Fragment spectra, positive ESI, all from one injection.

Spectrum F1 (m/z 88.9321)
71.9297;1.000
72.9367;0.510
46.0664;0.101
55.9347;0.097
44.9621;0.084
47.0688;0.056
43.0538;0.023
Reads as inorganic or metal-containing ion. Estimated probability 0.80.

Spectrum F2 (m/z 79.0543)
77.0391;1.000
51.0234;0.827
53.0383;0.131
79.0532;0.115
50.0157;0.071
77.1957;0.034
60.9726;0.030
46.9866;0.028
Tentative composition C6H7+.

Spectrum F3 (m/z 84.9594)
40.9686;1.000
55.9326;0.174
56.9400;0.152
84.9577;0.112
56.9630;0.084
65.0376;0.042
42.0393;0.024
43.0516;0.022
Reads as inorganic or metal-containing ion. Estimated probability 0.80.

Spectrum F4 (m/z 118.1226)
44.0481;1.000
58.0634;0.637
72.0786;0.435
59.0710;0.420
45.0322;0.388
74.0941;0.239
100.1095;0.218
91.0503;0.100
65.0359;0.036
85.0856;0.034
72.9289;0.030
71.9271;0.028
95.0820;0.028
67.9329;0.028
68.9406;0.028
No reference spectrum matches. No formula scored well. By mass alone: 45.0322 C2H5O+, 44.0481 C2H6N+.

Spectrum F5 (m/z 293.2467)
67.0545;1.000 C5H7+
81.0702;0.882 C6H9+
95.0855;0.872 C7H11+
109.1011;0.444 C8H13+
123.1154;0.242 C9H15+
93.0686;0.227 C7H9+
149.1313;0.217 C11H17+
123.0783;0.205
121.1002;0.202 C9H13+
107.0839;0.172
85.1018;0.139 C6H13+
43.0546;0.122 C3H7+
79.0541;0.117 C6H7+
293.2454;0.111 C19H33O2+ precursor
85.0645;0.107 C5H9O+
97.1031;0.106
119.0863;0.093 C9H11+
135.1131;0.085
83.0850;0.083 C6H11+
163.1481;0.078 C12H19+
69.0685;0.078 C5H9+
201.1613;0.077
97.0657;0.077 C6H9O+
193.1935;0.074 C14H25+
177.0885;0.074
261.2207;0.070 C18H29O+
65.0373;0.067 C5H5+
161.1288;0.067
163.1103;0.066 C11H15O+
55.0550;0.062 C4H7+
121.0656;0.062 C8H9O+
181.1215;0.058 C11H17O2+
257.2241;0.056 C19H29+
205.1539;0.052
77.0405;0.048
145.1040;0.047
A weak lead: FA 18:3 methyl ester, C19H32O2, [M+H]+. Estimated probability 0.57.

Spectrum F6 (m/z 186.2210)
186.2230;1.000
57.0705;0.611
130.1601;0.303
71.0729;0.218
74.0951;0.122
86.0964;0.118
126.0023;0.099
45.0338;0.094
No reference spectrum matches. No formula scored well. By mass alone: 86.0964 C5H12N+, 74.0951 C4H12N+, 57.0705 C4H9+.

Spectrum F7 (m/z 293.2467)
81.0700;1.000 C6H9+
67.0550;0.887 C5H7+
95.0855;0.818 C7H11+
123.1163;0.330 C9H15+
137.1296;0.208
79.0537;0.172 C6H7+
41.0392;0.130 C3H5+
119.0819;0.113
93.0695;0.093 C7H9+
131.0833;0.087
43.0543;0.082 C3H7+
149.1325;0.078 C11H17+
109.0999;0.075 C8H13+
151.1095;0.075
163.1119;0.072 C11H15O+
161.1288;0.070
121.1024;0.069
174.9200;0.069
83.0496;0.069 C5H7O+
97.0618;0.068
107.0822;0.068
101.0588;0.063 C5H9O2+
83.0864;0.060 C6H11+
91.0520;0.058
163.1514;0.056
135.1164;0.050 C10H15+
187.1471;0.048
109.0666;0.038
68.0574;0.031
209.1391;0.023
223.1444;0.023
A weak lead: FA 18:3 methyl ester, C19H32O2, [M+H]+. Estimated probability 0.57.

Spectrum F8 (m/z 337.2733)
337.2732;1.000 C21H37O3+ precursor
67.0541;0.811 C5H7+
81.0705;0.693 C6H9+
95.0859;0.688 C7H11+
83.0853;0.655 C6H11+
57.0344;0.486 C3H5O+
91.0543;0.482 C7H7+
69.0700;0.476 C5H9+
133.1005;0.440 C10H13+
97.1010;0.402 C7H13+
57.0702;0.399 C4H9+
125.0954;0.391 C8H13O+
93.0686;0.370 C7H9+
109.1007;0.353 C8H13+
151.1457;0.316
55.0544;0.294 C4H7+
149.1305;0.276
111.1164;0.272 C8H15+
41.0391;0.271 C3H5+
119.0849;0.253 C9H11+
137.1307;0.221
43.0546;0.204 C3H7+
43.0177;0.203 C2H3O+
69.0345;0.187 C4H5O+
105.0704;0.180 C8H9+
82.0730;0.179
56.0568;0.179
71.0862;0.168 C5H11+
203.0294;0.161
147.1171;0.159 C11H15+
85.0265;0.154
161.1280;0.143
107.0840;0.143 C8H11+
187.1462;0.137
226.1519;0.137
128.1061;0.133
Tentative composition C21H37O3+. Estimated probability 0.85.

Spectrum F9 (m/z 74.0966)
46.0654;1.000 C2H8N+
44.0502;0.573 C2H6N+
74.0962;0.281 C4H12N+ precursor
55.9345;0.118
55.0562;0.063
42.0328;0.062
46.0907;0.028
46.3359;0.024
The ion is C4H12N+. Likely class: Organonitrogen compounds. Estimated probability 1.00.

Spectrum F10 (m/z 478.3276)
478.3300;1.000 C24H49NO6P+ precursor
337.2720;0.592 C21H37O3+
86.0949;0.528
419.2518;0.201 C21H40O6P+
44.0499;0.176 C2H6N+
86.0593;0.148 C4H8NO+
163.0122;0.127
71.0846;0.114 C5H11+
221.1588;0.100
125.0038;0.095
106.9886;0.088 C2H4O3P+
99.0784;0.078
95.0823;0.076
92.8812;0.073
290.0917;0.063
263.2367;0.058 C18H31O+
109.0991;0.056
306.2791;0.055 C20H36NO+
297.7477;0.051
277.2460;0.049
180.1324;0.043
339.2949;0.039
161.1331;0.036 C12H17+
283.2560;0.033
338.2753;0.029
372.1616;0.028
105.0682;0.025
181.0186;0.025
438.1599;0.024
79.0547;0.022
300.2037;0.020
295.2414;0.019
121.0968;0.017
81.0701;0.014
A weak lead: LPC 16:0, C24H50NO7P, [M+H-H2O]+. Estimated probability 0.52.

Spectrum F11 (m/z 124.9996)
98.9837;1.000 H4O4P+
45.0337;0.486 C2H5O+
80.9733;0.330 H2O3P+
124.9986;0.164 C2H6O4P+ precursor
83.9375;0.054
69.0691;0.053
55.0546;0.039
41.0382;0.038
62.9644;0.033
110.0493;0.027
Likely formula C2H5O4P ([M+H]+, ion C2H6O4P+). Estimated probability 0.74.
Chance of each structure: O=P1(O)OCCO1 as [M+H]+ 39% | 2-Hydroxyethyl phosphate, O=P(O)(O)OCCO as [M+H-H2O]+ 8% | other 53%

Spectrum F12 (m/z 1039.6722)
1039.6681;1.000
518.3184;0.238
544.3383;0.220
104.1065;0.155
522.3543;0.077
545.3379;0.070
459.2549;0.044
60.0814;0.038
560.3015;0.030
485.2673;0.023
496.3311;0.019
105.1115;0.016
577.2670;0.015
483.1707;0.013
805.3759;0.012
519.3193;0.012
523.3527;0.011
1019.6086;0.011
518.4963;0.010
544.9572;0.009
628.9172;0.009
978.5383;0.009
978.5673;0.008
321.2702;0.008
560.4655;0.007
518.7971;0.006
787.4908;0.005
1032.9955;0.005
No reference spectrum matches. No formula scored well. By mass alone: 104.1065 C5H14NO+, 60.0814 C3H10N+.

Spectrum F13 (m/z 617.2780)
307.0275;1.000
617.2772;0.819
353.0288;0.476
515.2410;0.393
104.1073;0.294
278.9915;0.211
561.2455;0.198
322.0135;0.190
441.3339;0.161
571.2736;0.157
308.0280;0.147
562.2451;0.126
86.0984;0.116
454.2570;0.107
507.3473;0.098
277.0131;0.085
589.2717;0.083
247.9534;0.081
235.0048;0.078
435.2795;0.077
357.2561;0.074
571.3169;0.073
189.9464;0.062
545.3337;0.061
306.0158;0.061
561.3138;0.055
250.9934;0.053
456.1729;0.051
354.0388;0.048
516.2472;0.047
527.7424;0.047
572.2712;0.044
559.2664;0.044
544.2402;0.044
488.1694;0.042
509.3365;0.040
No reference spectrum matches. No formula scored well. Precursor loses CH2O2 to 571.2736. By mass alone: 104.1073 C5H14NO+.

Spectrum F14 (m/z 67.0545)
41.0395;1.000 C3H5+
67.0546;0.247 C5H7+ precursor
65.0385;0.099
41.4936;0.066
Tentative composition C5H7+. Estimated probability 0.89.

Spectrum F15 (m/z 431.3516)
245.1505;1.000
431.3463;0.660 C28H47O3+ precursor
413.3383;0.514 C28H45O2+
387.2583;0.513
209.1143;0.372
413.3062;0.363
57.0703;0.273 C4H9+
147.1171;0.216 C11H15+
109.1011;0.206 C8H13+
43.0549;0.178 C3H7+
67.0549;0.170 C5H7+
69.0695;0.164 C5H9+
287.1976;0.156 C19H27O2+
99.0808;0.144 C6H11O+
71.0863;0.141 C5H11+
119.0847;0.139 C9H11+
395.2878;0.137
93.0693;0.132 C7H9+
187.1454;0.128
107.0869;0.116
105.0693;0.111 C8H9+
403.3535;0.107 C27H47O2+
301.2143;0.106 C20H29O2+
217.1197;0.106
165.1275;0.104 C11H17O+
125.0967;0.101 C8H13O+
385.3059;0.100
121.0993;0.099
259.1685;0.098 C17H23O2+
163.1476;0.094 C12H19+
173.1304;0.093
199.1460;0.092
95.0857;0.091 C7H11+
385.3447;0.091 C27H45O+
161.1315;0.088 C12H17+
72.0816;0.082
Tentative composition C28H47O3+. Estimated probability 0.89.

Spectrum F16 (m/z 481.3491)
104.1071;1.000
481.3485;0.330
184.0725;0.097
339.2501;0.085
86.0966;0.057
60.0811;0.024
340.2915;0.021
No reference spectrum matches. No formula scored well. By mass alone: 104.1071 C5H14NO+, 86.0966 C5H12N+.

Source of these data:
Species: Homo sapiens
Instrument: 6545 Q-TOF LC/MS
Project: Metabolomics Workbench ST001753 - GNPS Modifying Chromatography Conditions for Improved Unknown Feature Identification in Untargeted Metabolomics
Tags: GNPS
